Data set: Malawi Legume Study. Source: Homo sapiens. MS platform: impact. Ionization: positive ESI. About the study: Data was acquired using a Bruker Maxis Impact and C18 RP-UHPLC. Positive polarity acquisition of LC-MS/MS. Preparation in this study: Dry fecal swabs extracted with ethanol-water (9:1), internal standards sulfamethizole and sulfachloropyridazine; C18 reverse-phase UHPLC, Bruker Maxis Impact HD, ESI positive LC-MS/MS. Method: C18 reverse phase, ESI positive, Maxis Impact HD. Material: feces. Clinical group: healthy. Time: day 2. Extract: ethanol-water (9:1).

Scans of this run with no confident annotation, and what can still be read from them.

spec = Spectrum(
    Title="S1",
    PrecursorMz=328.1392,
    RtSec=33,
    msms=[(132.0805,29,"C9H10N+"),(154.0513,11,"C7H8NO3+"),(166.0918,17),(175.1016,14),(194.1060,16),(238.9320,14),(264.1238,37,"C14H18NO4+ (CH2O2 + H2O lost)"),(285.1105,11),(292.1196,18,"C15H18NO5+ (2 H2O lost)"),(310.1294,100,"C15H20NO6+ (H2O lost)")]
)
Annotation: C15H22NO7+; most likely C15H21NO7 as [M+H]+. No structure assigned. A better scan would help confirm this. Confidence 0.77.
Candidates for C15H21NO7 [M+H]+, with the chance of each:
  O=CC(NC(Cc1ccccc1)C(=O)O)C(O)C(O)C(O)CO, p=0.31
  NC(Cc1ccccc1)C(=O)OCC1OC(O)(CO)C(O)C1O, p=0.03
  none of these, p=0.66

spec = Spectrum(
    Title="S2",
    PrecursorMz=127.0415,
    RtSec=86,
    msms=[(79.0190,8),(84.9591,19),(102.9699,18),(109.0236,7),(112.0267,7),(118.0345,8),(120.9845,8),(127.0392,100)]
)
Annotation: Likely inorganic or metal-containing ion. Confidence 0.80.

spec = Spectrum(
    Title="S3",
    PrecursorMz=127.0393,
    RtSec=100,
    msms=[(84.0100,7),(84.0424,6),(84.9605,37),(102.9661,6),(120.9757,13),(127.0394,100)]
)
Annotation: Tentative composition C6H7O3+. A better scan would help confirm this.

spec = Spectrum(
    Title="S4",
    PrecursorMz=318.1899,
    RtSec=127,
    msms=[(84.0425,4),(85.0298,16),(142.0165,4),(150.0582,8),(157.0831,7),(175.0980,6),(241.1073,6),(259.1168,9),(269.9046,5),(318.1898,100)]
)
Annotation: Tentative composition C15H28NO6+.

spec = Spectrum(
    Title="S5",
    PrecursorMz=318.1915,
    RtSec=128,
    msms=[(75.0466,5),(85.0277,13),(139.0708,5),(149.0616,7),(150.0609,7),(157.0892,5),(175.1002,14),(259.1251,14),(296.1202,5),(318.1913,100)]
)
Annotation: Tentative composition C15H28NO6+. A better scan would help confirm this.

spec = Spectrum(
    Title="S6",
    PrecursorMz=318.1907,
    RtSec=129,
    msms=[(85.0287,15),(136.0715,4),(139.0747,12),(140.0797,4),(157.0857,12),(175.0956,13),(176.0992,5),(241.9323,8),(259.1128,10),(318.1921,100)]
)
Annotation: A weak lead: CAR 8:1;O2, C15H27NO6, [M+H]+.

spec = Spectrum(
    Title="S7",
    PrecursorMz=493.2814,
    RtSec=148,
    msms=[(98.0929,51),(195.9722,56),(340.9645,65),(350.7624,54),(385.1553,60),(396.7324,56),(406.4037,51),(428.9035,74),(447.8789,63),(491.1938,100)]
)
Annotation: Composition C28H37N4O4+; not identified further. A better scan would help confirm this.

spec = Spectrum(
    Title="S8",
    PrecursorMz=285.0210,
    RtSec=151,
    msms=[(85.0673,3),(92.0483,5,"C6H6N+"),(108.0429,10),(130.0132,4),(156.0116,100,"C6H6NO2S+"),(157.0061,5),(158.0144,4),(213.1857,3),(241.0716,4),(285.0208,45,"C10H10ClN4O2S+ precursor")]
)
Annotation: Tentatively Sulfachloropyridazine, Nc1ccc(S(=O)(=O)Nc2ccc(Cl)nn2)cc1 (C10H9ClN4O2S, [M+H]+). Confidence 0.60.
Candidates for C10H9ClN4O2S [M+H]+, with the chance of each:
  Sulfachloropyridazine, Nc1ccc(S(=O)(=O)Nc2ccc(Cl)nn2)cc1, p=0.60
  none of these, p=0.40

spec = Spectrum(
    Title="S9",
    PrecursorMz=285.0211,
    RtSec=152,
    msms=[(92.0490,18,"C6H6N+ from *c1ccc(N)cc1"),(108.0464,15),(130.0168,2),(156.0112,100,"C6H6NO2S+ from *S(=O)(=O)c1ccc(N)cc1"),(157.0160,13),(157.1233,3),(158.0049,3),(198.0243,3),(260.1138,3),(285.0205,37,"C10H10ClN4O2S+ precursor")]
)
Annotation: Likely Sulfachloropyridazine, Nc1ccc(S(=O)(=O)Nc2ccc(Cl)nn2)cc1 (C10H9ClN4O2S, [M+H]+). Confidence 0.88.
Candidates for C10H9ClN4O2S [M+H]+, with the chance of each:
  Sulfachloropyridazine, Nc1ccc(S(=O)(=O)Nc2ccc(Cl)nn2)cc1, p=0.88
  Sulfaclozine, Nc1ccc(S(=O)(=O)Nc2cncc(Cl)n2)cc1, p=0.04
  none of these, p=0.08

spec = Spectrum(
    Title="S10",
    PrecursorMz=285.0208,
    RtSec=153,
    msms=[(79.0543,3),(92.0504,15,"C6H6N+ from *c1ccc(N)cc1"),(108.0436,16,"C6H6NO+"),(156.0108,100,"C6H6NO2S+ from *S(=O)(=O)c1ccc(N)cc1"),(157.0146,7),(158.0163,5),(201.0033,3),(219.0444,3),(280.0486,4),(285.0214,36,"C10H10ClN4O2S+ precursor")]
)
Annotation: Likely Sulfachloropyridazine, Nc1ccc(S(=O)(=O)Nc2ccc(Cl)nn2)cc1 (C10H9ClN4O2S, [M+H]+). Confidence 0.87.
Candidates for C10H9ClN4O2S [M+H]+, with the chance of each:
  Sulfachloropyridazine, Nc1ccc(S(=O)(=O)Nc2ccc(Cl)nn2)cc1, p=0.87
  Sulfaclozine, Nc1ccc(S(=O)(=O)Nc2cncc(Cl)n2)cc1, p=0.04
  none of these, p=0.09

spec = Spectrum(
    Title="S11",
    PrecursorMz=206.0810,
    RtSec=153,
    msms=[(118.0639,32,"C8H8N+ (C3H4O3 lost)"),(130.0648,80,"C9H8N+ (C2H4O3 lost)"),(131.0723,8),(146.0580,18,"C9H8NO+ (C2H4O2 lost)"),(160.0503,13),(160.0747,48,"C10H10NO+ (CH2O2 lost)"),(188.0734,49),(189.0723,11),(195.0408,9),(206.0811,100,"C11H12NO3+ precursor")]
)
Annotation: Tentatively Indolelactic acid, O=C(O)C(O)Cc1c[nH]c2ccccc12 (C11H11NO3, [M+H]+). Confidence 0.62.
Candidates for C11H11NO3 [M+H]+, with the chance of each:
  Indolelactic acid, O=C(O)C(O)Cc1c[nH]c2ccccc12, p=0.62
  2-hydroxy-3-(1H-indol-7-yl)propanoic acid, O=C(O)C(O)Cc1cccc2cc[nH]c12, p=0.10
  none of these, p=0.28

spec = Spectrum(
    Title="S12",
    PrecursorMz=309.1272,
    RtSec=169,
    msms=[(128.0541,16,"C6H10NS+"),(174.0583,51,"C7H12NO2S+ from *CC1NC(C(=O)O)C(C)(C)S1"),(187.1087,10,"C8H15N2O3+"),(225.0465,10,"C13H9N2S+ (C2H12O3 lost)"),(232.1200,8),(252.8938,9),(263.1223,12,"C14H19N2OS+ (CH2O2 lost)"),(264.1306,10),(283.0938,10),(309.1230,100,"C15H21N2O3S+ precursor")]
)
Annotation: Likely benzylpenilloic acid, CC1(C)SC(CNC(=O)Cc2ccccc2)NC1C(=O)O (C15H20N2O3S, [M+H]+). Confidence 0.70.
Candidates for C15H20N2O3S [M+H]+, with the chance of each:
  benzylpenilloic acid, CC1(C)SC(CNC(=O)Cc2ccccc2)NC1C(=O)O, p=0.70
  none of these, p=0.30

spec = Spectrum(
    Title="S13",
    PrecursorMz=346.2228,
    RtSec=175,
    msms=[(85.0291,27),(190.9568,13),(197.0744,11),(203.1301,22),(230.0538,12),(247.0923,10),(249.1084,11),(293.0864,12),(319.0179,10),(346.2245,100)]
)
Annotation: Tentative composition C17H32NO6+. A better scan would help confirm this.

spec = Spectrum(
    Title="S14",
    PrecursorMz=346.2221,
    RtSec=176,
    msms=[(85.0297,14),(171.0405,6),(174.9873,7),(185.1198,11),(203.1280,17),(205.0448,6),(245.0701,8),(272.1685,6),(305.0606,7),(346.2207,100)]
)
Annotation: Tentative composition C17H32NO6+. A better scan would help confirm this.

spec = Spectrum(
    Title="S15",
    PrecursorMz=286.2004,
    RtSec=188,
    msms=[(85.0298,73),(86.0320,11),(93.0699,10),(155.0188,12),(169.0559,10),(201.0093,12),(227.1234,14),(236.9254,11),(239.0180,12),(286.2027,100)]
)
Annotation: Tentative composition C15H28NO4+.

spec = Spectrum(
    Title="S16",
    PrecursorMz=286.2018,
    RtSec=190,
    msms=[(85.0300,54,"C4H5O2+"),(214.9984,5),(223.0031,5),(227.1214,6),(230.9402,5),(243.0970,6),(245.9409,7),(258.9146,7),(264.9684,7),(286.2012,100,"C15H28NO4+ precursor")]
)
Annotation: Composition C15H28NO4+; not identified further. A better scan would help confirm this. Confidence 0.95.

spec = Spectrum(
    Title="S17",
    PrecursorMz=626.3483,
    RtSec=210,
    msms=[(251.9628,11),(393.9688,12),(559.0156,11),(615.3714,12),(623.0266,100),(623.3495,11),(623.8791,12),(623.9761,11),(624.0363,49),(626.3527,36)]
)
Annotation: Tentative composition C30H53NNaO11+. This ion alone may not settle the call. Much of the strong signal is not assigned to this ion.

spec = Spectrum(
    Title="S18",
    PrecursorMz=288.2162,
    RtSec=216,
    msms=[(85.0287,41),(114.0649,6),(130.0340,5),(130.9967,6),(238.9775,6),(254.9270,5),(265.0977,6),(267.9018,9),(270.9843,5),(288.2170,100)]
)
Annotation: Tentative composition C15H30NO4+.

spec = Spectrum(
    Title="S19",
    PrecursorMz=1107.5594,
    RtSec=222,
    msms=[(145.0477,21,"C6H9O4+"),(163.0600,26,"C6H11O5+"),(339.0911,18,"C12H19O11+"),(381.3139,30,"C27H41O+"),(421.3489,53),(422.3512,19),(439.3554,100,"C30H47O2+"),(457.3573,22),(615.3927,24),(1107.5496,66,"C53H87O24+ precursor")]
)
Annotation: [M+H]+ of C53H86O24; probably Soyasaponin A2, CC1(C)CC2C3=CCC4C5(C)CCC(OC6OC(C(=O)O)C(O)C(O)C6OC6OC(CO)C(O)C(O)C6O)C(C)(CO)C5CCC4(C)C3(C)CCC2(C)C(OC2OCC(O)C(OC3OC(CO)C(O)C(O)C3O)C2O)C1O or a near isomer. Confidence 0.84.
Candidates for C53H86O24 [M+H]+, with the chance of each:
  CC1(C)CC2C3=CCC4C5(C)CCC(OC6OC(C(=O)O)C(O)C(O)C6OC6OC(CO)C(O)C(O)C6OC6OC(CO)C(O)C(O)C6O)C(C)(CO)C5CCC4(C)C3(C)CCC2(C)C(OC2OCC(O)C(O)C2O)C1O, p=0.30
  Soyasaponin A2, CC1(C)CC2C3=CCC4C5(C)CCC(OC6OC(C(=O)O)C(O)C(O)C6OC6OC(CO)C(O)C(O)C6O)C(C)(CO)C5CCC4(C)C3(C)CCC2(C)C(OC2OCC(O)C(OC3OC(CO)C(O)C(O)C3O)C2O)C1O, p=0.19
  CC1(C)CC2C3=CCC4C5(C)CCC(OC6OC(C(=O)O)C(O)C(O)C6OC6OC(CO)C(O)C(O)C6O)C(C)(CO)C5CCC4(C)C3(C)CCC2(C)C(OC2OCC(O)C(O)C2OC2OC(CO)C(O)C(O)C2O)C1O, p=0.06
  CC1(C)CC2C3=CCC4C5(C)CCC(OC6OC(C(=O)O)C(O)C(O)C6OC6OC(CO)C(O)C(O)C6OC6OC(CO)C(O)C(O)C6O)C(C)(CO)C5CCC4(C)C3(C)CCC2(C)C(O)C1OC1OCC(O)C(O)C1O (in silico), p=0.04
  none of these, p=0.41

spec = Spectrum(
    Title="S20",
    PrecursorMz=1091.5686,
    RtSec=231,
    msms=[(141.0183,23,"C6H5O4+"),(203.1786,28,"C15H23+"),(217.1594,23,"C15H21O+"),(405.3549,48),(423.3610,100,"C30H47O+"),(424.3701,41),(442.3793,26),(573.4050,18),(599.3890,19),(1091.5695,42,"C53H87O23+ precursor")]
)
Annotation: Tentative composition C53H87O23+. Confidence 0.76.
Candidates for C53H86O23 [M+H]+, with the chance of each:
  CC1(C)CCC2(CO)C(O)CC3(C)C(=CCC4C5(C)CCC(OC6OC(C(=O)O)C(O)C(OC7OCC(O)C(O)C7OC7OC(CO)C(O)C(O)C7O)C6OC6OC(CO)C(O)C(O)C6O)C(C)(C)C5CCC43C)C2C1, p=0.08
  CC1(C)CC2C3=CCC4C5(C)CCC(OC6OC(C(=O)O)C(O)C(O)C6OC6OC(CO)C(O)C(O)C6OC6OC(CO)C(O)C(O)C6O)C(C)(CO)C5CCC4(C)C3(C)CCC2(C)CC1OC1OCC(O)C(O)C1O, p=0.07
  CC1(C)CCC2(C(=O)OC3OC(COC4OC(CO)C(O)C(O)C4O)C(O)C(O)C3O)CCC3(C)C(=CCC4C5(C)CCC(OC6OCC(O)C(O)C6OC6OC(CO)C(O)C(O)C6O)C(C)(CO)C5CCC43C)C2C1, p=0.06
  CC1(C)CCC2(C(=O)OC3OC(COC4OCC(O)C(O)C4O)C(O)C(O)C3O)CCC3(C)C(=CCC4C5(C)CCC(OC6OC(CO)C(O)C(O)C6OC6OC(CO)C(O)C(O)C6O)C(C)(CO)C5CCC43C)C2C1, p=0.05
  Araliasaponin III, CC1(C)CCC2(C(=O)OC3OC(CO)C(O)C(O)C3O)C(O)CC3(C)C(=CCC4C5(C)CCC(OC6OCC(O)C(OC7OC(CO)C(O)C(OC8OC(CO)C(O)C(O)C8O)C7O)C6O)C(C)(C)C5CCC43C)C2C1, p=0.05
  none of these, p=0.69

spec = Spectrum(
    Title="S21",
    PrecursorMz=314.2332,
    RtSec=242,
    msms=[(85.0297,75,"C4H5O2+"),(149.0381,25),(149.0590,71,"C9H9O2+"),(228.9878,12),(254.1330,11),(256.1524,10,"C13H22NO4+ (C4H10 lost)"),(283.0947,13),(301.1146,10),(303.1957,10),(314.2314,100,"C17H32NO4+ precursor")]
)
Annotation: Tentative composition C17H32NO4+. Confidence 0.52.

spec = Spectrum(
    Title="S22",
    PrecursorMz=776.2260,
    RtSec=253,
    msms=[(87.0441,21,"C4H7O2+"),(89.0598,58,"C4H9O2+"),(102.0685,19),(124.0812,17),(133.0866,100,"C6H13O3+"),(155.1002,26),(177.1125,68,"C8H17O4+"),(199.1262,24),(221.1409,49),(243.1536,24)]
)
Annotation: Tentative composition C32H42NO21+. A better scan would help confirm this. Confidence 0.69.

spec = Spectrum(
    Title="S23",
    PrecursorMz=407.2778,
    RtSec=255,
    msms=[(243.1368,17),(307.2422,18,"C23H31+"),(335.2325,15,"C24H31O+ (H8O4 lost)"),(353.2471,100,"C24H33O2+ (3 H2O lost)"),(354.2485,20),(371.2573,37,"C24H35O3+ (2 H2O lost)"),(372.2604,14),(389.2670,52,"C24H37O4+ (H2O lost)"),(390.2672,13),(407.2780,15,"C24H39O5+ precursor")]
)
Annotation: Tentatively 3-alpha-7-beta-12-keto, CC(CCC(=O)O)C1CCC2C3C(O)CC4CC(O)CCC4(C)C3CC(=O)C12C (C24H38O5, [M+H]+). Confidence 0.57.
Candidates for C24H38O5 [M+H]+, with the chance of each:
  3-alpha-7-beta-12-keto, CC(CCC(=O)O)C1CCC2C3C(O)CC4CC(O)CCC4(C)C3CC(=O)C12C, p=0.57
  3alpha,12beta-Dihydroxy-11-oxo-5beta-cholan-24-oic Acid, CC(CCC(=O)O)C1CCC2C3CCC4CC(O)CCC4(C)C3C(=O)C(O)C12C, p=0.05
  CC(CCC(=O)O)C1CC(=O)C2C3CCC4CC(O)CCC4(C)C3CC(O)C12C, p=0.04
  none of these, p=0.34

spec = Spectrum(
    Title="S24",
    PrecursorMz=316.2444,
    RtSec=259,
    msms=[(85.0264,78,"C4H5O2+"),(105.0289,12),(124.9876,8),(144.0992,13),(149.0592,24,"C9H9O2+"),(155.1400,10),(179.0710,9),(257.1684,14),(314.2330,8),(316.2445,100,"C17H34NO4+ precursor")]
)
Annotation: Composition C17H34NO4+; not identified further. A better scan would help confirm this. Confidence 0.90.

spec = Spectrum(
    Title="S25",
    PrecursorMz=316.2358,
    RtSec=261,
    msms=[(80.9516,5),(85.0252,45),(105.0309,4,"C5H6NaO+"),(149.0533,16),(155.1409,6),(173.1423,3),(183.0331,3),(257.1617,10,"C14H22N2NaO+ (C3H9N lost)"),(314.2543,4),(316.2347,100,"C17H31N3NaO+ precursor")]
)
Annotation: Tentative composition C17H31N3NaO+. This ion alone may not settle the call. Confidence 0.71.

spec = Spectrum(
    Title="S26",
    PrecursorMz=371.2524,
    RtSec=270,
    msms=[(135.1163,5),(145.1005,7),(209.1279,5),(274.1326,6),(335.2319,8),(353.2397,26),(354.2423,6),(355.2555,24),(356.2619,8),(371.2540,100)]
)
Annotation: Tentative composition C19H35N2O5+. A better scan would help confirm this.

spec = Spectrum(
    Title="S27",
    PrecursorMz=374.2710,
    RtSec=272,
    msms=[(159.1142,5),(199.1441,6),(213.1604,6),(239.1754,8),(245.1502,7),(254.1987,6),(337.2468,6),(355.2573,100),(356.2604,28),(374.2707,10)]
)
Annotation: Tentative composition C23H36NO3+. A better scan would help confirm this. Much of the strong signal is not assigned to this ion.

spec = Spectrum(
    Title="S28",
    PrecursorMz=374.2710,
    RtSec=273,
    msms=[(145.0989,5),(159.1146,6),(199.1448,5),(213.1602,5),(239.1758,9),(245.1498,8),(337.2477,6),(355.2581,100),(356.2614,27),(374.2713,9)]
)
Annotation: Tentative composition C23H36NO3+. A better scan would help confirm this. Much of the strong signal is not assigned to this ion.

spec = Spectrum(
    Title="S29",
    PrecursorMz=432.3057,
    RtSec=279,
    msms=[(177.1251,8,"C12H17O+"),(189.1486,8,"C10H21O3+"),(201.1616,15,"C15H21+"),(254.1960,8),(321.2512,8),(339.2647,17,"C24H35O+ (C2H7NO3 lost)"),(414.2151,8),(414.2955,100,"C26H40NO3+ (H2O lost)"),(415.2943,24),(416.2965,15)]
)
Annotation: Composition C26H42NO4+; not identified further. A better scan would help confirm this. Confidence 0.93.

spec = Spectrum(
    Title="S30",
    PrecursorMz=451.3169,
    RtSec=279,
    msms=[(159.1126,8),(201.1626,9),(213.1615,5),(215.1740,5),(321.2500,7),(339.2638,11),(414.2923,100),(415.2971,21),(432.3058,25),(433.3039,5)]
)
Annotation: Tentative composition C25H43N2O5+. A better scan would help confirm this. Much of the strong signal is not assigned to this ion.
